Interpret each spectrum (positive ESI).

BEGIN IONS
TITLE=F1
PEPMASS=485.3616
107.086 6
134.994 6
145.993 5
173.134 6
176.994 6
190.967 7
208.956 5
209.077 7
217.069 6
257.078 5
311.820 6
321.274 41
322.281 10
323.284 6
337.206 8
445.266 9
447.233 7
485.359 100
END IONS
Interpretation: Best ion formula, uncertain: C29H50NaO4+. This ion alone may not settle the call. Elutes at 8.9 min.

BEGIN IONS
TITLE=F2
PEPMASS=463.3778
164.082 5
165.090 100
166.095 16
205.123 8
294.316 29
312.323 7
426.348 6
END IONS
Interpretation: Best ion formula, uncertain: C29H51O4+. This ion alone may not settle the call. (p = 0.59). Elutes at 8.9 min.
Peak formulas, by exact mass: m/z 165.090 C10H13O2+; m/z 205.123 C13H17O2+

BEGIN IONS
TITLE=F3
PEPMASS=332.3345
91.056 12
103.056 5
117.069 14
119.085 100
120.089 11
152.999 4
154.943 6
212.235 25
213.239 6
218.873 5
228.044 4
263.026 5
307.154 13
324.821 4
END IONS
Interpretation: Tentatively dodecyl-[(4-ethylphenyl)methyl]-dimethylazanium, CCCCCCCCCCCC[N+](C)(C)Cc1ccc(CC)cc1 or a related isomer (C23H42N, [M]+). This scan alone may not settle the call. (p = 0.60). Elutes at 8.3 min.
Peak formulas, by exact mass: m/z 117.069 C9H9+; m/z 119.085 C9H11+
Structure candidates for C23H42N [M]+, most likely first: dodecyl-[(4-ethylphenyl)methyl]-dimethylazanium, CCCCCCCCCCCC[N+](C)(C)Cc1ccc(CC)cc1, p=0.60; other, p=0.40

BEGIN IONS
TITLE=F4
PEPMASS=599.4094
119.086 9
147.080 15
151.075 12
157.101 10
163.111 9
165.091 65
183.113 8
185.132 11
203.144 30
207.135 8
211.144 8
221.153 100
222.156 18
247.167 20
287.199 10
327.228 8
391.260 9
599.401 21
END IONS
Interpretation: Best ion formula, uncertain: C40H55O4+. (p = 0.76). Elutes at 8.2 min.
Peak formulas, by exact mass: m/z 119.086 C9H11+; m/z 147.080 C10H11O+; m/z 151.075 C9H11O2+; m/z 157.101 C12H13+; m/z 163.111 C11H15O+; m/z 165.091 C10H13O2+; m/z 185.132 C14H17+; m/z 203.144 C14H19O+; m/z 221.153 C14H21O2+

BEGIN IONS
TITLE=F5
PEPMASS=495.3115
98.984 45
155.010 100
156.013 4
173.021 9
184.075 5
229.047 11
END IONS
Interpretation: Ion C24H48O8P+, likely [M+H]+ of C24H47O8P; structure open. (p = 0.89). Elutes at 7.9 min.
Peak formulas, by exact mass: m/z 98.984 H4O4P+; m/z 155.010 C3H8O5P+; m/z 173.021 C3H10O6P+; m/z 229.047 C6H14O7P+

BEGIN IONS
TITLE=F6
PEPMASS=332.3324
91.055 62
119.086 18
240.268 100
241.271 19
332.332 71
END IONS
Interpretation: Likely Benzyl-dimethyl-tetradecylammonium, CCCCCCCCCCCCCC[N+](C)(C)Cc1ccccc1 or a close isomer (C23H42N, [M]+). Class: Benzene and substituted derivatives. This scan alone may not settle the call. (p = 0.90). Elutes at 8.7 min.
Peak formulas, by exact mass: m/z 91.055 C7H7+; m/z 119.086 C9H11+; m/z 240.268 C16H34N+ loss of C7H8; m/z 332.332 C23H42N+ precursor
Structure candidates for C23H42N [M]+, most likely first: Benzyl-dimethyl-tetradecylammonium, CCCCCCCCCCCCCC[N+](C)(C)Cc1ccccc1, p=0.90; other, p=0.10

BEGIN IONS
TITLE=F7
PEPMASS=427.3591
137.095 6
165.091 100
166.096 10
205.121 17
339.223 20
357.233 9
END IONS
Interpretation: Ion C29H47O2+, likely [M+H]+ of C29H46O2; structure open. This scan alone may not settle the call. (p = 0.72). Elutes at 8.7 min.
Peak formulas, by exact mass: m/z 137.095 C9H13O+; m/z 165.091 C10H13O2+; m/z 205.121 C13H17O2+

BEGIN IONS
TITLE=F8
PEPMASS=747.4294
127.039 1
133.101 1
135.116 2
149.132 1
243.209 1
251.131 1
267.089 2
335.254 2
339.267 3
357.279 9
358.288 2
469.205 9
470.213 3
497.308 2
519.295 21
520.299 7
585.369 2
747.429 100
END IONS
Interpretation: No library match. No formula scored well. By mass alone: 149.132 C11H17+, 135.116 C10H15+, 133.101 C10H13+. Elutes at 8.5 min.

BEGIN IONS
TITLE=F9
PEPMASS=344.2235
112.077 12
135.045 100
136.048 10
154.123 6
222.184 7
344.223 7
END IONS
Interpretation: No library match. Formula candidates: C21H30NO3+ (39% of fragment height). If right, neutral C21H29NO3, [M+H]+. Assuming C21H30NO3+: assigned ions: 222.184 C14H24NO+, 154.123 C9H16NO+, 135.045 C8H7O2+. Elutes at 7.9 min.

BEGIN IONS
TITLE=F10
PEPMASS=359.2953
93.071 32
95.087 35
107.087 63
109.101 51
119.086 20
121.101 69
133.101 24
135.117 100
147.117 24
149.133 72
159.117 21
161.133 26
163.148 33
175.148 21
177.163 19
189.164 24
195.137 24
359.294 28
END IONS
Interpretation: Tentatively Lithocholic acid, CC(CCC(=O)O)C1CCC2C3CCC4CC(O)CCC4(C)C3CCC12C or a related isomer (C24H40O3, [M+H-H2O]+). (p = 0.54). Elutes at 8.1 min.
Peak formulas, by exact mass: m/z 107.087 C8H11+; m/z 109.101 C8H13+; m/z 119.086 C9H11+; m/z 121.101 C9H13+; m/z 133.101 C10H13+; m/z 135.117 C10H15+; m/z 147.117 C11H15+; m/z 149.133 C11H17+; m/z 159.117 C12H15+; m/z 161.133 C12H17+; m/z 163.148 C12H19+; m/z 175.148 C13H19+; m/z 177.163 C13H21+; m/z 189.164 C14H21+; m/z 195.137 C12H19O2+; m/z 359.294 C24H39O2+ precursor
Structure candidates for C24H40O3 [M+H-H2O]+, most likely first: Lithocholic acid, CC(CCC(=O)O)C1CCC2C3CCC4CC(O)CCC4(C)C3CCC12C, p=0.48; CC(CCC(=O)O)C1CCC2C3CCC4CCCC(O)C4(C)C3CCC12C, p=0.04; CC(CCC1CCC2C3CCC4CC(O)CCC4(C)C3CCC12C)C(=O)O, p=0.03; other, p=0.45

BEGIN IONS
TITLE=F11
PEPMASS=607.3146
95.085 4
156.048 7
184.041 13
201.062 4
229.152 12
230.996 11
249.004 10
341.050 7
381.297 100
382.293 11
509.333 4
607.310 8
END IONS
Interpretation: Likely the lipid SQMG 18:0 (C27H52O11S, [M+Na]+). This scan alone may not settle the call. (p = 0.73). Elutes at 8.2 min.
Peak formulas, by exact mass: m/z 95.085 C7H11+; m/z 230.996 C8H7O6S+; m/z 341.050 C9H18NaO10S+; m/z 381.297 C21H42NaO4+; m/z 509.333 C25H49O10+ loss of C2H3NaOS; m/z 607.310 C27H52NaO11S+ precursor

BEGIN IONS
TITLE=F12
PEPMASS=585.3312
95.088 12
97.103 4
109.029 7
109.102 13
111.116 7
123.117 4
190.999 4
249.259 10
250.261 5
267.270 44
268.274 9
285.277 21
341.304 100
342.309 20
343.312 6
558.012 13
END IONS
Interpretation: Best ion formula, uncertain: C27H53O11S+. This scan alone may not settle the call. Elutes at 8.2 min.

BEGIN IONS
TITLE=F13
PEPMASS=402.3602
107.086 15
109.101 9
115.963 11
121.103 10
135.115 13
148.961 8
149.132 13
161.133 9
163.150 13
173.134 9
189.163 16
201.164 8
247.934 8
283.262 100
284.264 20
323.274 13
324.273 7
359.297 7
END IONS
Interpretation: Best ion formula, uncertain: C23H48NO4+. (p = 0.57). Elutes at 8.1 min.
Peak formulas, by exact mass: m/z 107.086 C8H11+; m/z 109.101 C8H13+; m/z 149.132 C11H17+; m/z 161.133 C12H17+; m/z 189.163 C14H21+; m/z 201.164 C15H21+; m/z 283.262 C18H35O2+
Structure candidates for C23H44O4 [M+NH4]+, most likely first: 2-hydroxy myristic acid-C9:0, CCCCCCCCCCCC(CC(=O)O)OC(=O)CCCCCCCC, p=0.23; 3-heptanoyloxyhexadecanoic acid, CCCCCCCCCCCCCC(CC(=O)O)OC(=O)CCCCCC, p=0.07; CC(C)(O)CCCC(CCC(O)C(C)(C)O)C1CCC2C(O)CCCC21C, p=0.06; other, p=0.64

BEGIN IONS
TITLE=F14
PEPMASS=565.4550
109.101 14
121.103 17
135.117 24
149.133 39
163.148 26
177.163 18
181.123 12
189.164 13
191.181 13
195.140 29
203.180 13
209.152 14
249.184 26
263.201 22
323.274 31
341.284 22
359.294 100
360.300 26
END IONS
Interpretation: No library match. No formula scored well. By mass alone: 163.148 C12H19+, 135.117 C10H15+, 109.101 C8H13+. Elutes at 8.1 min.

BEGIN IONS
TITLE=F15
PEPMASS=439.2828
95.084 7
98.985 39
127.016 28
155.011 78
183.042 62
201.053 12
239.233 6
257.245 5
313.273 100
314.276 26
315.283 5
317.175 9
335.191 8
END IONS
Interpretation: Tentatively CCCCCCCCCCCCCCCC(=O)OCC(O)COP(=O)(O)OCC or a related isomer (C21H43O7P, [M+H]+). (p = 0.53). Elutes at 8.7 min.
Peak formulas, by exact mass: m/z 98.985 H4O4P+; m/z 127.016 C2H8O4P+; m/z 155.011 C3H8O5P+; m/z 183.042 C5H12O5P+; m/z 201.053 C5H14O6P+; m/z 313.273 C19H37O3+
Structure candidates for C21H43O7P [M+H]+, most likely first: CCCCCCCCCCCCCCCC(=O)OCC(O)COP(=O)(O)OCC, p=0.39; CCCCCCCCCCCCCCCC(=O)OCC(O)COP(=O)(OC)OC, p=0.07; other, p=0.54

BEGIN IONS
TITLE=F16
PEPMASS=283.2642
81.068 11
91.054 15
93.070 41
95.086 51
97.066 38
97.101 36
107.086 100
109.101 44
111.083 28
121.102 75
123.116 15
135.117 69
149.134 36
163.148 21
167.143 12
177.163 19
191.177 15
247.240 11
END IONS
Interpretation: Ion C18H35O2+, likely [M+H]+ of C18H34O2; structure open. Class: Fatty Acyls. (p = 0.87). Elutes at 8.6 min.
Peak formulas, by exact mass: m/z 91.054 C7H7+; m/z 93.070 C7H9+; m/z 95.086 C7H11+; m/z 97.101 C7H13+; m/z 107.086 C8H11+; m/z 109.101 C8H13+; m/z 121.102 C9H13+; m/z 123.116 C9H15+; m/z 135.117 C10H15+; m/z 167.143 C11H19O+

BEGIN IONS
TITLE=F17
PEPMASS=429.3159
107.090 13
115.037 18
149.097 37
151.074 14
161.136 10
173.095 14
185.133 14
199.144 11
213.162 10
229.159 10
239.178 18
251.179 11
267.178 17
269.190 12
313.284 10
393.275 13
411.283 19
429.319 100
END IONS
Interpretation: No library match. No formula scored well. By mass alone: 149.097 C10H13O+. Elutes at 8.2 min.

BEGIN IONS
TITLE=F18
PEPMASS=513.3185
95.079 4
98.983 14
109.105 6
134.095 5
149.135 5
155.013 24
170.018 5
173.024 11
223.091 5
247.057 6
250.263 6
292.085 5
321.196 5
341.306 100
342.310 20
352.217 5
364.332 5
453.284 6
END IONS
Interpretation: A weak lead: LPG 18:0, C24H49O9P, [M+H]+. This scan alone may not settle the call. (p = 0.66). Elutes at 8.7 min.
Peak formulas, by exact mass: m/z 247.057 C6H16O8P+; m/z 341.306 C21H41O3+

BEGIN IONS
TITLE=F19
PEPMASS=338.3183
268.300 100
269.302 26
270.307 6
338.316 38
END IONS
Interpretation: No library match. Formula candidates: C20H40N3O+ (37% of fragment height). Elutes at 8.8 min.

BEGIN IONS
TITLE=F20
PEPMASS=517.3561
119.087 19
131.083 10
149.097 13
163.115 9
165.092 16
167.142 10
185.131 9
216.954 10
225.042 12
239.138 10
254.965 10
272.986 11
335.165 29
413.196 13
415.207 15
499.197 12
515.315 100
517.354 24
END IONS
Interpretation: Best ion formula, uncertain: C31H49O6+. This scan alone may not settle the call. Much of the strong signal is not assigned to this ion. Elutes at 7.8 min.

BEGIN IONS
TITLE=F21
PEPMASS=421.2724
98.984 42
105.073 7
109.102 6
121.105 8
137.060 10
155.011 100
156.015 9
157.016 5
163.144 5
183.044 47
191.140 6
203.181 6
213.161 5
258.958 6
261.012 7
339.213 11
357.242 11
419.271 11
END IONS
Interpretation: Best ion formula, uncertain: C21H42O6P+. This scan alone may not settle the call. (p = 0.72). Elutes at 8.7 min.
Peak formulas, by exact mass: m/z 98.984 H4O4P+; m/z 109.102 C8H13+; m/z 137.060 C8H9O2+; m/z 155.011 C3H8O5P+
Structure candidates for C21H41O6P [M+H]+, most likely first: CPA(18:0/0:0), CCCCCCCCCCCCCCCCCC(=O)OCC1COP(=O)(O)O1, p=0.22; CCCCCCCC=CCCCCCCCCC1OCC(COP(=O)(O)O)O1, p=0.06; CCCCCCCCC=CCCCCCCCC1OCC(COP(=O)(O)O)O1, p=0.05; CCCCCCCCCCCCCCCC(=O)OC=CCOP(=O)(O)OCC, p=0.03; other, p=0.64

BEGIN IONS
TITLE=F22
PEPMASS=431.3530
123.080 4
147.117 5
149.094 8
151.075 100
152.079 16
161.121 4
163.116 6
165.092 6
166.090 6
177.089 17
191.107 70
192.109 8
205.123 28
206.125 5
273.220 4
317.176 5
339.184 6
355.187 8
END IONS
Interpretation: Ion C28H47O3+, likely [M+H]+ of C28H46O3; structure open. This scan alone may not settle the call. (p = 0.79). Elutes at 8.6 min.
Peak formulas, by exact mass: m/z 123.080 C8H11O+; m/z 147.117 C11H15+; m/z 151.075 C9H11O2+; m/z 191.107 C12H15O2+; m/z 205.123 C13H17O2+; m/z 273.220 C19H29O+
Structure candidates for C28H46O3 [M+H]+, most likely first: Cc1c(O)cc2c(c1C)OC(C)(C(=O)CCC(C)CCCC(C)CCCC(C)C)CC2 (in silico), p=0.07; Cc1c(O)cc2c(c1C)OC(C)(CCCC(C)CCCC(C)CCCC(C)C)CC2=O, p=0.04; other, p=0.89

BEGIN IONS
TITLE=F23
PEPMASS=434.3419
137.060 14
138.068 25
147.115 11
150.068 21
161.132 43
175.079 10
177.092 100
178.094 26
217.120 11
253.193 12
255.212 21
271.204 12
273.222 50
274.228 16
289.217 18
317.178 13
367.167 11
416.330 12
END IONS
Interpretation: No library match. Formula candidates: C23H49NO4P+ (63% of fragment height). Mass differences fit H2O to 416.330. By mass alone: 161.132 C12H17+. Elutes at 8.8 min.

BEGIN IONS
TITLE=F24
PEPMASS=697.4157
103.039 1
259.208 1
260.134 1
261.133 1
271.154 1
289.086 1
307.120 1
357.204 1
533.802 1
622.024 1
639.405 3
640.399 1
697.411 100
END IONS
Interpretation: Ion C35H62NaO12+, likely [M+Na]+ of C35H62O12; structure open. This ion alone may not settle the call. (p = 0.90). Elutes at 8.5 min.
Peak formulas, by exact mass: m/z 103.039 C4H7O3+; m/z 261.133 C12H21O6+; m/z 271.154 C14H23O5+; m/z 289.086 C19H13O3+; m/z 639.405 C33H60NaO10+ loss of C2H2O2; m/z 697.411 C35H62NaO12+ precursor

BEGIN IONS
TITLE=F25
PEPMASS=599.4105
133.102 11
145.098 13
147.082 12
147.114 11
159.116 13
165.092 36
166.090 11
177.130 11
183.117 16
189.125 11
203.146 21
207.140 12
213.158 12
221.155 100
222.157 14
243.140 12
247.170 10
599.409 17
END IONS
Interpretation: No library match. No formula scored well. By mass alone: 133.102 C10H13+. Elutes at 8.8 min.

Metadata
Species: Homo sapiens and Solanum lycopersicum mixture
Mass spectrometer: maXis
Run details: extract: 70/30 methanol/water, SPE Oasis HLB; serum percent: 0; material: mixture of human serum (NIST SRM 1950), human fecal extracts and tomato seedling extract
Data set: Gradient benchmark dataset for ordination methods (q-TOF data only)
